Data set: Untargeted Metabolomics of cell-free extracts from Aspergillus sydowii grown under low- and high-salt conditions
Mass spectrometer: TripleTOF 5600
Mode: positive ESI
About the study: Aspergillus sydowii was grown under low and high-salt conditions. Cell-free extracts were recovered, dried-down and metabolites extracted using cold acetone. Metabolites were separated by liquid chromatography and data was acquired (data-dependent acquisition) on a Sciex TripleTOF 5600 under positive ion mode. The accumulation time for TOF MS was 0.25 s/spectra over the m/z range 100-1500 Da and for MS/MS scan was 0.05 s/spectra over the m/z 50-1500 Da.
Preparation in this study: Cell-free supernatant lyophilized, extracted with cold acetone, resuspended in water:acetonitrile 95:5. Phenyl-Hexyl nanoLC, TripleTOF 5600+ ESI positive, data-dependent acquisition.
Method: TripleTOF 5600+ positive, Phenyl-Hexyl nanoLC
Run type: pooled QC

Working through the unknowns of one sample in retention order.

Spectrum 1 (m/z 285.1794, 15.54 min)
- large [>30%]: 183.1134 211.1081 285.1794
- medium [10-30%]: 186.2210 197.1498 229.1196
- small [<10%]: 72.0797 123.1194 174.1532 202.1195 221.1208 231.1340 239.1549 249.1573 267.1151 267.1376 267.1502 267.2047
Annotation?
Tentative composition C14H25N2O4+. Estimated probability 0.52.
Fragment ions: 285.1794 = C14H25N2O4+ (precursor); 231.1340 = C10H19N2O4+ (C4H6 lost); 229.1196 = C10H17N2O4+ (C4H8 lost); 211.1081 = C10H15N2O3+ (C4H10O lost); 183.1134 = C9H15N2O2+; 72.0797 = C4H10N+

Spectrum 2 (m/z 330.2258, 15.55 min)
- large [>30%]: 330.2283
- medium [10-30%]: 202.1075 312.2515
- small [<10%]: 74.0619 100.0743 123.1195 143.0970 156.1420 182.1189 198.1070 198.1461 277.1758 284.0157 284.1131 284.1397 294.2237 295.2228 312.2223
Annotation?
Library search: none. No confident formula. Small ions: 74.0619 C3H8NO+.

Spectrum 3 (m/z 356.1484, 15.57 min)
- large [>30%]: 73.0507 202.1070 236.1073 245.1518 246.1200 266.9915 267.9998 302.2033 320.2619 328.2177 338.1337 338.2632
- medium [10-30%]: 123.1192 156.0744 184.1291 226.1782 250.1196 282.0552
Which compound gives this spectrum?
Tentative composition C20H22NO5+.

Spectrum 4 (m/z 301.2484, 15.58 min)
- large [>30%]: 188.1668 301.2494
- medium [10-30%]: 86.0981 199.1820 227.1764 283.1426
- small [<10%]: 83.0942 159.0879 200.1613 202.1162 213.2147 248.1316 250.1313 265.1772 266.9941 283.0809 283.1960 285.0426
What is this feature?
Likely formula C16H32N2O3 ([M+H]+, ion C16H33N2O3+). Likely class: Carboxylic acids and derivatives. A better scan would help confirm this. Estimated probability 0.89.
Fragment ions: 301.2494 = C16H33N2O3+ (precursor); 227.1764 = C12H23N2O2+ (C4H10O lost); 199.1820 = C11H23N2O+; 188.1668 = C10H22NO2+; 86.0981 = C5H12N+

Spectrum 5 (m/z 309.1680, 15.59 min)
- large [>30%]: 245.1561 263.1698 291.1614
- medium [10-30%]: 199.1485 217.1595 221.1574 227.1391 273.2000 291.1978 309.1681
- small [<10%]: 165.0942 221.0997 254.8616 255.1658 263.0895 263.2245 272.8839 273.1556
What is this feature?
Likely formula C17H24O5 ([M+H]+, ion C17H25O5+). Estimated probability 0.84.
Fragment ions: 309.1681 = C17H25O5+ (precursor); 291.1614 = C17H23O4+ (H2O lost); 245.1561 = C16H21O2+ (CH2O2 + H2O lost); 217.1595 = C15H21O+ (C2H4O4 lost); 199.1485 = C15H19+

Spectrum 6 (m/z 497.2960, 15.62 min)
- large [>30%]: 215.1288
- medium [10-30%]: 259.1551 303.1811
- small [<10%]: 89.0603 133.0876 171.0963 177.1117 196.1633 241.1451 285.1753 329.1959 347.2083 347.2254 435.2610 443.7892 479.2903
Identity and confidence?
Likely formula C23H44O11 ([M+H]+, ion C23H45O11+). Estimated probability 0.84.
Fragment ions: 479.2903 = C23H43O10+ (H2O lost); 435.2610 = C21H39O9+ (C2H6O2 lost); 347.2083 = C17H31O7+; 303.1811 = C15H27O6+; 259.1551 = C13H23O5+; 215.1288 = C11H19O4+; 133.0876 = C6H13O3+
Chance of each structure for C23H44O11 [M+H]+: O=C(CCCCCCCC(=O)OCCOCCOCCOCCO)OCCOCCOCCO (in silico) (0.08); O=C(O)CCCCCCCC(=O)OCCOCCOCCOCCOCCOCCOCCO (in silico) (0.05); none of these (0.87)

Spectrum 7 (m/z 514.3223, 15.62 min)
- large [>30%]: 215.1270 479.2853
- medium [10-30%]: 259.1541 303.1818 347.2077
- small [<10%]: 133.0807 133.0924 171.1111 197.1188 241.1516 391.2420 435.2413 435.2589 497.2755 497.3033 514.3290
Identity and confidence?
Likely formula C23H44O11 ([M+NH4]+, ion C23H48NO11+). A better scan would help confirm this. Estimated probability 0.82.
Fragment ions: 514.3290 = C23H48NO11+ (precursor); 479.2853 = C23H43O10+ (H2O + NH3 lost); 435.2589 = C21H39O9+ (C2H9NO2 lost); 259.1541 = C13H23O5+; 215.1270 = C11H19O4+
Chance of each structure for C23H44O11 [M+NH4]+: O=C(O)CCCCCCCC(=O)OCCOCCOCCOCCOCCOCCOCCO (in silico) (0.12); O=C(CCCCCCCC(=O)OCCOCCOCCOCCO)OCCOCCOCCO (in silico) (0.05); none of these (0.83)

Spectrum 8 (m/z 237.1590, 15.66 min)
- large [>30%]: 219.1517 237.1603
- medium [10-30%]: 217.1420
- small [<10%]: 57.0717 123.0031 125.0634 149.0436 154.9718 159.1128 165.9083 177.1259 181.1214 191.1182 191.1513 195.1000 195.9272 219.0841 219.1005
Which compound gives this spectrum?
Ion formula C13H21N2O2+; adduct and structure open. A better scan would help confirm this. Estimated probability 0.91.
Fragment ions: 237.1603 = C13H21N2O2+ (precursor); 219.1517 = C13H19N2O+ (H2O lost); 191.1182 = C11H15N2O+ (C2H6O lost); 181.1214 = C11H17O2+ (C2H4N2 lost); 159.1128 = C7H15N2O2+ (C6H6 lost)
